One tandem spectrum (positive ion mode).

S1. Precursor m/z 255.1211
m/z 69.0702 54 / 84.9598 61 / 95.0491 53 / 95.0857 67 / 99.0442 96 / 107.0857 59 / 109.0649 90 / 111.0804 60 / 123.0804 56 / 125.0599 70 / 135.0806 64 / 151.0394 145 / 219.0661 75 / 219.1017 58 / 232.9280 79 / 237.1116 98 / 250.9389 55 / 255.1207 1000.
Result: Likely formula C11H20O5 ([M+Na]+, ion C11H20NaO5+). A better scan would help confirm this. Estimated probability 0.71. Observed at 1.5 min.
Peak assignments: 69.0702 C5H9+; 95.0491 C6H7O+; 95.0857 C7H11+; 99.0442 C5H7O2+; 107.0857 C8H11+; 109.0649 C7H9O+; 111.0804 C7H11O+; 125.0599 C7H9O2+; 135.0806 C9H11O+; 255.1207 C11H20NaO5+ precursor

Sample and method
Organism: Homo sapiens
Mass spectrometer: Q Exactive
Clinical group: healthy
Method: C18 positive ESI, Q Exactive
Material: nasal cavity
Extract: ethanol-water (9:1)
Data set: Amerindians UrbanizationGradient
